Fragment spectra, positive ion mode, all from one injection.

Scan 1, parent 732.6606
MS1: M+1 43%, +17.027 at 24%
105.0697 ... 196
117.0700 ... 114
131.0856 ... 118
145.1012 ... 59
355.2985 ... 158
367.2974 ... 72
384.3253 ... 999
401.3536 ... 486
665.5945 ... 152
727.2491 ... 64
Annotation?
Tentative formulas, best first: C45H86N3O4+ (score 0.52, explains 74%). If C45H86N3O4+: main product ions: 401.3536 C26H45N2O+, 384.3253 C26H42NO+, 355.2985 C25H39O+, 145.1012 C11H13+, 131.0856 C10H11+, 117.0700 C9H9+, 105.0697 C8H9+. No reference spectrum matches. tR 12.0 min.

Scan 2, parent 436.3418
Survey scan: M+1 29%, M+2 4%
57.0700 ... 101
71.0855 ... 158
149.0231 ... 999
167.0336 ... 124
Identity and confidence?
Ion C26H46NO4+, likely [M+NH4]+ of C26H42O4; structure open. Likely class: Benzene and substituted derivatives. tR 12.0 min.
Structure candidates for C26H42O4 [M+NH4]+, most likely first: 0.11 Dinonyl phthalate, CCCCCCCCCOC(=O)c1ccccc1C(=O)OCCCCCCCCC; 0.05 Octyl decyl phthalate, CCCCCCCCCCOC(=O)c1ccccc1C(=O)OCCCCCCCC; 0.04 1-O-heptyl 2-O-undecyl benzene-1,2-dicarboxylate, CCCCCCCCCCCOC(=O)c1ccccc1C(=O)OCCCCCCC; 0.03 bis(2-ethylheptyl) benzene-1,2-dicarboxylate, CCCCCC(CC)COC(=O)c1ccccc1C(=O)OCC(CC)CCCCC; 0.77 none of these
Peaks: m/z 57.0700 C4H9+; m/z 71.0855 C5H11+; m/z 149.0231 C8H5O3+; m/z 167.0336 C8H7O4+

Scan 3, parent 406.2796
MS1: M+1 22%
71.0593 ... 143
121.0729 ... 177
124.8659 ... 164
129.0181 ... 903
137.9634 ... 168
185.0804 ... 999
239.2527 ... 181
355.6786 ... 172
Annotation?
Ion formula probably C20H40NO7+. A better scan would help confirm this. tR 11.8 min.
Structure candidates for C20H36O7 [M+NH4]+, most likely first: 0.15 CCCCCCCCCCCCOC(=O)CC(O)(CC(=O)OCC)C(=O)O; 0.04 2-hydroxy-2-(2-oxo-2-tetradecoxyethyl)butanedioic acid, CCCCCCCCCCCCCCOC(=O)CC(O)(CC(=O)O)C(=O)O; 0.03 CCCCCCCCCOC(=O)CC(O)(CC(=O)OCCCCC)C(=O)O; 0.03 CCCCCCOC(=O)C(O)(CC(=O)OCCCC)CC(=O)OCCCC; 0.03 CCCCCCCCCCOC(=O)CC(O)(CC(=O)OCCCC)C(=O)O; 0.72 none of these
Peaks: m/z 129.0181 C5H5O4+; m/z 185.0804 C9H13O4+

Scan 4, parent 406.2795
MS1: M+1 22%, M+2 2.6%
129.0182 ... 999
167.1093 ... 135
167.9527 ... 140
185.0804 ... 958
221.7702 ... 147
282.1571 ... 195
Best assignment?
Ion C20H40NO7+, likely [M+NH4]+ of C20H36O7; structure open. A better scan would help confirm this. tR 12.0 min.
Structure candidates for C20H36O7 [M+NH4]+, most likely first: 0.25 CCCCCCOC(=O)C(O)(CC(=O)OCCCC)CC(=O)OCCCC; 0.13 CCCCCCOC(=O)CC(O)(CC(=O)OCCCC)C(=O)OCCCC (in silico); 0.03 tributyl 2-ethoxypropane-1,2,3-tricarboxylate, CCCCOC(=O)CC(CC(=O)OCCCC)(OCC)C(=O)OCCCC; 0.59 none of these
Peaks: m/z 129.0182 C5H5O4+; m/z 185.0804 C9H13O4+

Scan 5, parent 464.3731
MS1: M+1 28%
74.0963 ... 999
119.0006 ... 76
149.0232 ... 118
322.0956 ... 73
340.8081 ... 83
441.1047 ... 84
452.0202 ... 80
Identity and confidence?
Ion formula probably C28H50NO4+. A better scan would help confirm this. tR 12.0 min.
Peaks: m/z 74.0963 C4H12N+; m/z 149.0232 C8H5O3+

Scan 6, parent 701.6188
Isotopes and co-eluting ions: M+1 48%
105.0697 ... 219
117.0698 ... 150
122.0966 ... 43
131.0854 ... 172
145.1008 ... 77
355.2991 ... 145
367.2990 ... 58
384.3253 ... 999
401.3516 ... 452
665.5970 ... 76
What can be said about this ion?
[M+H]+ of C44H80N2O4; a weak lead is CCCCCCC(O)CCCCCCCCCCC(=O)NCc1cccc(CNC(=O)CCCCCCCCCCC(O)CCCCCC)c1 or something close to it. Likely class: Fatty Acyls. tR 11.8 min.
Structure candidates for C44H80N2O4 [M+H]+, most likely first: 0.54 CCCCCCC(O)CCCCCCCCCCC(=O)NCc1cccc(CNC(=O)CCCCCCCCCCC(O)CCCCCC)c1; 0.46 none of these
Peaks: m/z 105.0697 C8H9+; m/z 117.0698 C9H9+; m/z 122.0966 C8H12N+; m/z 131.0854 C10H11+; m/z 145.1008 C11H13+; m/z 355.2991 C25H39O+; m/z 367.2990 C26H39O+; m/z 384.3253 C26H42NO+; m/z 401.3516 C26H45N2O+; m/z 665.5970 C44H77N2O2+ loss of 2 H2O

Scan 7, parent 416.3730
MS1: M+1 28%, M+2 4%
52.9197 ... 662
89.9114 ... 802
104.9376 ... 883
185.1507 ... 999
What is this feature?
Ion formula probably C24H50NO4+. Much of the strong signal is not assigned to this ion. tR 11.9 min.

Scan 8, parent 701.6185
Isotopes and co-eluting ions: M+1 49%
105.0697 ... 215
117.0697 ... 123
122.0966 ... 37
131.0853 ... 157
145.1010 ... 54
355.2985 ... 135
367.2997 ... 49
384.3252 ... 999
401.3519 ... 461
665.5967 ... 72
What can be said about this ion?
[M+H]+ of C44H80N2O4; a weak lead is CCCCCCC(O)CCCCCCCCCCC(=O)NCc1cccc(CNC(=O)CCCCCCCCCCC(O)CCCCCC)c1 or something close to it. Likely class: Fatty Acyls. tR 11.9 min.
Structure candidates for C44H80N2O4 [M+H]+, most likely first: 0.54 CCCCCCC(O)CCCCCCCCCCC(=O)NCc1cccc(CNC(=O)CCCCCCCCCCC(O)CCCCCC)c1; 0.46 none of these
Peaks: m/z 105.0697 C8H9+; m/z 117.0697 C9H9+; m/z 131.0853 C10H11+; m/z 145.1010 C11H13+; m/z 355.2985 C25H39O+; m/z 367.2997 C26H39O+; m/z 384.3252 C26H42NO+; m/z 401.3519 C26H45N2O+; m/z 665.5967 C44H77N2O2+ loss of 2 H2O

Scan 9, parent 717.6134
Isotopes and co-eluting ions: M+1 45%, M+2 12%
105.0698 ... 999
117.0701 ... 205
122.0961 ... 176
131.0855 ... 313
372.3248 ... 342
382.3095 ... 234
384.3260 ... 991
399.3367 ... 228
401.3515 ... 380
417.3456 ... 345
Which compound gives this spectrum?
Tentative formulas, best first: C44H81N2O5+ (score 0.67, explains 83%). If C44H81N2O5+: main product ions: 417.3456 C26H45N2O2+, 401.3515 C26H45N2O+, 399.3367 C26H43N2O+, 384.3260 C26H42NO+, 382.3095 C26H40NO+, 372.3248 C25H42NO+, 131.0855 C10H11+, 122.0961 C8H12N+, 117.0701 C9H9+, 105.0698 C8H9+. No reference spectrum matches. tR 11.9 min.

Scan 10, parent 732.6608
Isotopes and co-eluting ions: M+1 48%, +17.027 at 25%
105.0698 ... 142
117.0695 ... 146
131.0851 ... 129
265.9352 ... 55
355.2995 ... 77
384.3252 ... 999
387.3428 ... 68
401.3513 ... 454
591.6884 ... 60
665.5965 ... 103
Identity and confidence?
Tentative formulas, best first: C45H86N3O4+ (score 0.58, explains 72%). If C45H86N3O4+: assigned ions: 665.5965 C44H77N2O2+, 401.3513 C26H45N2O+, 384.3252 C26H42NO+, 355.2995 C25H39O+, 131.0851 C10H11+, 117.0695 C9H9+, 105.0698 C8H9+. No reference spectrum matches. tR 11.9 min.

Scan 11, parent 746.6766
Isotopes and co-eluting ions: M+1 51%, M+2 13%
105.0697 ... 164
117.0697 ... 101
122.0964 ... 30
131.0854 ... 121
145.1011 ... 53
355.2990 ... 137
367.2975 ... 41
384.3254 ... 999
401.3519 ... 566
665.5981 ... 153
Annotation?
Low-mass fragments fit 145.1011 C11H13+, 131.0854 C10H11+, 117.0697 C9H9+, 105.0697 C8H9+. Tentative formulas, best first: C46H88N3O4+ (score 0.36, explains 98%). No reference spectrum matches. tR 12.0 min.

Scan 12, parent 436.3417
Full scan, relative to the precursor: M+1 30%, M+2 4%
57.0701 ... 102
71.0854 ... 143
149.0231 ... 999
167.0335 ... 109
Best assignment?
Ion C26H46NO4+, likely [M+NH4]+ of C26H42O4; structure open. tR 11.9 min.
Structure candidates for C26H42O4 [M+NH4]+, most likely first: 0.11 Dinonyl phthalate, CCCCCCCCCOC(=O)c1ccccc1C(=O)OCCCCCCCCC; 0.05 Octyl decyl phthalate, CCCCCCCCCCOC(=O)c1ccccc1C(=O)OCCCCCCCC; 0.04 1-O-heptyl 2-O-undecyl benzene-1,2-dicarboxylate, CCCCCCCCCCCOC(=O)c1ccccc1C(=O)OCCCCCCC; 0.03 bis(2-ethylheptyl) benzene-1,2-dicarboxylate, CCCCCC(CC)COC(=O)c1ccccc1C(=O)OCC(CC)CCCCC; 0.77 none of these
Peaks: m/z 57.0701 C4H9+; m/z 71.0854 C5H11+; m/z 149.0231 C8H5O3+; m/z 167.0335 C8H7O4+

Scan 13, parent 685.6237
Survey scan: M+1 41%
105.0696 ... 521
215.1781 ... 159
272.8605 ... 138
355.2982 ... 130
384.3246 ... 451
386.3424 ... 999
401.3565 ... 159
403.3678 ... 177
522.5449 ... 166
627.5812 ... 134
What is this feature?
Ion C44H81N2O3+, likely [M+H]+ of C44H80N2O3; structure open. tR 11.9 min.
Structure candidates for C44H80N2O3 [M+H]+, most likely first: 0.30 CCCCCCCCCCCCCCCCCC(=O)NCc1cccc(CNC(=O)CCCCCCCCCCC(O)CCCCCC)c1; 0.70 none of these
Peaks: m/z 105.0696 C8H9+; m/z 355.2982 C25H39O+; m/z 384.3246 C26H42NO+; m/z 386.3424 C26H44NO+; m/z 403.3678 C26H47N2O+; m/z 627.5812 C41H75N2O2+ loss of C3H6O

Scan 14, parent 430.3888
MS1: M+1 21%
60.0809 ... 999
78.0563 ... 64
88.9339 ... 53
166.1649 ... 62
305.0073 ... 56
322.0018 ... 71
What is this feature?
Ion formula probably C25H52NO4+. tR 12.0 min.
Peaks: m/z 60.0809 C3H10N+

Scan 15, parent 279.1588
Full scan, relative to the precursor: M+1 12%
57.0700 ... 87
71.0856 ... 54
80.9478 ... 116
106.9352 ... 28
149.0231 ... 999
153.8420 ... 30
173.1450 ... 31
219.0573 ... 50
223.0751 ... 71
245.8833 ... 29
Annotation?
Tentative formulas, best first: C16H23O4+ (score 0.53, explains 48%). If right, neutral C16H22O4, [M+H]+. If C16H23O4+: peaks explained: 149.0231 C8H5O3+, 71.0856 C5H11+, 57.0700 C4H9+. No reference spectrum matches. tR 12.0 min.

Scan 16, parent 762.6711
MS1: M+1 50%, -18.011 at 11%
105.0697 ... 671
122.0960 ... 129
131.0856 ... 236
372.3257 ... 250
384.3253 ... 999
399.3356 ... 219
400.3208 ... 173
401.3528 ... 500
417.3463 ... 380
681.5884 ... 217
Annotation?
Low-mass fragments fit 131.0856 C10H11+, 122.0960 C8H12N+, 105.0697 C8H9+. Formula: undetermined. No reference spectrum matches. tR 12.0 min.

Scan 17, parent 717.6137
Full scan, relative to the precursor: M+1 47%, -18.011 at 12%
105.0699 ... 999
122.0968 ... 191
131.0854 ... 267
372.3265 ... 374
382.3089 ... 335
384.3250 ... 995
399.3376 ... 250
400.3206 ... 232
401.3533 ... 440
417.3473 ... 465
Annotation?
Low-mass fragments fit 131.0854 C10H11+, 122.0968 C8H12N+, 105.0699 C8H9+. Tentative formulas, best first: C44H81N2O5+ (score 0.48, explains 88%). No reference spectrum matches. tR 11.8 min.

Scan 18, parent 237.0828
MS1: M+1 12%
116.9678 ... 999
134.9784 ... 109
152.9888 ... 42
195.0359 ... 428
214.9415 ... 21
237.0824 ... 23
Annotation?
Reads as calcium adduct ion (CaC8H21O3S+). tR 11.8 min.

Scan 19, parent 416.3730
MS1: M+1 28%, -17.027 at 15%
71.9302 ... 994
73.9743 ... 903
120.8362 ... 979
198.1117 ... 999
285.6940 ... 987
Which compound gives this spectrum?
Ion formula probably C24H50NO4+. Much of the strong signal is not assigned to this ion. tR 11.8 min.

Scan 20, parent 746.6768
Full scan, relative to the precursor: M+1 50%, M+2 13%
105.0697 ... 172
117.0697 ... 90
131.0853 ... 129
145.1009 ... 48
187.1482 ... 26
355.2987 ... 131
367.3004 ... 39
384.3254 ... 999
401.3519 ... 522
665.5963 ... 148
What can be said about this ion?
Low-mass fragments fit 131.0853 C10H11+, 117.0697 C9H9+, 105.0697 C8H9+. Tentative formulas, best first: C46H88N3O4+ (score 0.43, explains 98%). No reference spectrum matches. tR 11.8 min.

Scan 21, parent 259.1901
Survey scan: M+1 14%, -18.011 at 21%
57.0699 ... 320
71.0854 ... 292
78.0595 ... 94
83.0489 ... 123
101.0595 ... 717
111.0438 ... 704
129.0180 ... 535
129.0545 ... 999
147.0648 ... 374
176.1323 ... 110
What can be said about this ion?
Likely Mono(2-ethylhexyl) adipate, CCCCC(CC)COC(=O)CCCCC(=O)O or a close isomer (C14H26O4, [M+H]+). tR 12.0 min.
Structure candidates for C14H26O4 [M+H]+, most likely first: 0.40 Mono(2-ethylhexyl) adipate, CCCCC(CC)COC(=O)CCCCC(=O)O; 0.04 Diisobutyl adipate, CC(C)COC(=O)CCCCC(=O)OCC(C)C; 0.56 none of these
Peaks: m/z 57.0699 C4H9+; m/z 71.0854 C5H11+; m/z 83.0489 C5H7O+; m/z 101.0595 C5H9O2+; m/z 111.0438 C6H7O2+; m/z 129.0545 C6H9O3+; m/z 147.0648 C6H11O4+

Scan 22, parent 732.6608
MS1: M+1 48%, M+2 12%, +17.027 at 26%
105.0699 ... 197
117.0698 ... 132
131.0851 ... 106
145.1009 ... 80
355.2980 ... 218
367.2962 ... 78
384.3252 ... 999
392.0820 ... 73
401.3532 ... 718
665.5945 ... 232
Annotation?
Tentative formulas, best first: C45H86N3O4+ (score 0.58, explains 82%). If C45H86N3O4+: peaks explained: 401.3532 C26H45N2O+, 384.3252 C26H42NO+, 367.2962 C21H39N2O3+, 145.1009 C11H13+, 131.0851 C10H11+, 117.0698 C9H9+, 105.0699 C8H9+. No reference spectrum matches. tR 11.8 min.

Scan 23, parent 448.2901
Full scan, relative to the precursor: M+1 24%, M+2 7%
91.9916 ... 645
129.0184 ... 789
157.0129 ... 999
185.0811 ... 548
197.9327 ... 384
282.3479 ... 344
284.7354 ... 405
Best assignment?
Ion formula probably C22H42NO8+. A better scan would help confirm this. tR 11.8 min.
Structure candidates for C22H38O8 [M+NH4]+, most likely first: 0.09 2-(2-acetyloxy-2-oxoethyl)-2-tetradecoxybutanedioic acid, CCCCCCCCCCCCCCOC(CC(=O)O)(CC(=O)OC(C)=O)C(=O)O; 0.05 2-(2-hexadecanoyloxy-2-oxoethyl)-2-hydroxybutanedioic acid, CCCCCCCCCCCCCCCC(=O)OC(=O)CC(O)(CC(=O)O)C(=O)O; 0.03 2-hexadecanoyloxypropane-1,2,3-tricarboxylic acid, CCCCCCCCCCCCCCCC(=O)OC(CC(=O)O)(CC(=O)O)C(=O)O; 0.83 none of these
Peaks: m/z 129.0184 C5H5O4+; m/z 157.0129 C6H5O5+; m/z 185.0811 C9H13O4+

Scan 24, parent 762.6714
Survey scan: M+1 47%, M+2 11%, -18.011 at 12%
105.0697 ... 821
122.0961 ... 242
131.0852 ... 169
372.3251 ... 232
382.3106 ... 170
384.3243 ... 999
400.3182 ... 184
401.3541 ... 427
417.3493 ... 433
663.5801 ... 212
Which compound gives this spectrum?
Low-mass fragments fit 131.0852 C10H11+, 122.0961 C8H12N+, 105.0697 C8H9+. Formula: undetermined. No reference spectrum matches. tR 11.8 min.

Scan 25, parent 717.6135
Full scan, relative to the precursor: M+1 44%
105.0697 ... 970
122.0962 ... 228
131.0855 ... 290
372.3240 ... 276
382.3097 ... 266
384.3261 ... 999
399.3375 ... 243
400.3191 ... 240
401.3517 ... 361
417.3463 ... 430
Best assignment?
Tentative formulas, best first: C44H81N2O5+ (score 0.79, explains 80%). If C44H81N2O5+: fragments: 417.3463 C26H45N2O2+, 401.3517 C26H45N2O+, 400.3191 C26H42NO2+, 399.3375 C26H43N2O+, 384.3261 C26H42NO+, 382.3097 C26H40NO+, 131.0855 C10H11+, 122.0962 C8H12N+, 105.0697 C8H9+. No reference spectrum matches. tR 12.0 min.

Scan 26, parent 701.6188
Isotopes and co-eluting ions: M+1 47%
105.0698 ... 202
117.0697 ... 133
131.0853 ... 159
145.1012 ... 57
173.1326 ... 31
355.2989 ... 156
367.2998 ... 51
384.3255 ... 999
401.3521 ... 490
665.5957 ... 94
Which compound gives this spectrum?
[M+H]+ of C44H80N2O4; a weak lead is CCCCCCC(O)CCCCCCCCCCC(=O)NCc1cccc(CNC(=O)CCCCCCCCCCC(O)CCCCCC)c1 or something close to it. tR 12.0 min.
Structure candidates for C44H80N2O4 [M+H]+, most likely first: 0.54 CCCCCCC(O)CCCCCCCCCCC(=O)NCc1cccc(CNC(=O)CCCCCCCCCCC(O)CCCCCC)c1; 0.46 none of these
Peaks: m/z 105.0698 C8H9+; m/z 117.0697 C9H9+; m/z 131.0853 C10H11+; m/z 145.1012 C11H13+; m/z 355.2989 C25H39O+; m/z 367.2998 C26H39O+; m/z 384.3255 C26H42NO+; m/z 401.3521 C26H45N2O+; m/z 665.5957 C44H77N2O2+ loss of 2 H2O

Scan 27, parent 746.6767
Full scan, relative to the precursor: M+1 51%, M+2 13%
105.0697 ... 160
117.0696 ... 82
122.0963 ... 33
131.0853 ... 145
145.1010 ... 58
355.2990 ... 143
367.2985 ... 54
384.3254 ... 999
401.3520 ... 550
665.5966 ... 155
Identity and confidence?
Low-mass fragments fit 145.1010 C11H13+, 131.0853 C10H11+, 117.0696 C9H9+, 105.0697 C8H9+. Tentative formulas, best first: C46H88N3O4+ (score 0.43, explains 98%). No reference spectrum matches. tR 11.9 min.

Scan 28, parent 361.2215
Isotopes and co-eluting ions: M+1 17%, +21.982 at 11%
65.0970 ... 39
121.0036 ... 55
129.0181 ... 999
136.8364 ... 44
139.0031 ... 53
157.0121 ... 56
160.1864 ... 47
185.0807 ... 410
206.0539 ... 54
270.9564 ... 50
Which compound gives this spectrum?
Likely Tributyl citrate, CCCCOC(=O)CC(O)(CC(=O)OCCCC)C(=O)OCCCC or a close isomer (C18H32O7, [M+H]+). tR 11.9 min.
Structure candidates for C18H32O7 [M+H]+, most likely first: 0.40 Tributyl citrate, CCCCOC(=O)CC(O)(CC(=O)OCCCC)C(=O)OCCCC; 0.05 tris(2-methylpropyl) 2-hydroxypropane-1,2,3-tricarboxylate, CC(C)COC(=O)CC(O)(CC(=O)OCC(C)C)C(=O)OCC(C)C; 0.55 none of these
Peaks: m/z 129.0181 C5H5O4+; m/z 157.0121 C6H5O5+; m/z 185.0807 C9H13O4+

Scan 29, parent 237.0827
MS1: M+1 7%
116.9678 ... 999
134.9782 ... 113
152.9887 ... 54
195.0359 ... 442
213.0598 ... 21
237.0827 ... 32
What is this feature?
Reads as calcium adduct ion (CaC8H21O3S+). tR 12.0 min.

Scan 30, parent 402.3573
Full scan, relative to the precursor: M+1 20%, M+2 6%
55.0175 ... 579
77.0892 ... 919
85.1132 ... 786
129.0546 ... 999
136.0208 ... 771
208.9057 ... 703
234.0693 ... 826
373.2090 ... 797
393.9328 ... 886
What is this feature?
Ion formula C23H48NO4+; adduct and structure open. A better scan would help confirm this. Much of the strong signal is not assigned to this ion. tR 12.0 min.

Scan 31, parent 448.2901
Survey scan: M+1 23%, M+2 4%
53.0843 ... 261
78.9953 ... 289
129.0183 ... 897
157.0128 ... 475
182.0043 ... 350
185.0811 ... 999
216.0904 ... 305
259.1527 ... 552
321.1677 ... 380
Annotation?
Ion formula probably C22H42NO8+. tR 11.9 min.
Peaks: m/z 129.0183 C5H5O4+; m/z 157.0128 C6H5O5+; m/z 185.0811 C9H13O4+; m/z 259.1527 C13H23O5+

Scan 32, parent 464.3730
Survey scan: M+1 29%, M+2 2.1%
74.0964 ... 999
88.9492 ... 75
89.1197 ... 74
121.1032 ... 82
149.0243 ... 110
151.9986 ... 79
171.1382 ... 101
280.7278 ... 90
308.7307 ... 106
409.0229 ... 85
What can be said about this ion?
Ion formula probably C28H50NO4+. A better scan would help confirm this. tR 11.9 min.
Peaks: m/z 74.0964 C4H12N+; m/z 171.1382 C10H19O2+

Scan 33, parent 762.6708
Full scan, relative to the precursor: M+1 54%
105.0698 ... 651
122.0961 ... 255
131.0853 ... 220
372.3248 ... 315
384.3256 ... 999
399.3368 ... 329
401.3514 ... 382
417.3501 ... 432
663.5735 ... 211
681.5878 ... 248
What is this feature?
Low-mass fragments fit 131.0853 C10H11+, 122.0961 C8H12N+, 105.0698 C8H9+. Formula: undetermined. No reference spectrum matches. tR 11.9 min.

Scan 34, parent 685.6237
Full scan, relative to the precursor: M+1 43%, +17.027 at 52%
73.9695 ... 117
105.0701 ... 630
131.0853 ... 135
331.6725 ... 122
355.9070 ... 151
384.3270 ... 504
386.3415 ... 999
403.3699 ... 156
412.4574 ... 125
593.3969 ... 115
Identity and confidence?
Ion C44H81N2O3+, likely [M+H]+ of C44H80N2O3; structure open. A better scan would help confirm this. tR 12.0 min.
Structure candidates for C44H80N2O3 [M+H]+, most likely first: 0.22 CCCCCCCCCCCCCCCCCC(=O)NCc1cccc(CNC(=O)CCCCCCCCCCC(O)CCCCCC)c1; 0.78 none of these
Peaks: m/z 105.0701 C8H9+; m/z 131.0853 C10H11+; m/z 384.3270 C26H42NO+; m/z 386.3415 C26H44NO+

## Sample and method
Sample origin: Homo sapiens
Instrument: Thermo Q Exactive Orbitrap
Method: reversed phase C30, positive mode
Strain: A549
Genotype: wild type
Treatment: 13C3 serine tracer
Time: 24 hours
Material: lung cancer cells
Study: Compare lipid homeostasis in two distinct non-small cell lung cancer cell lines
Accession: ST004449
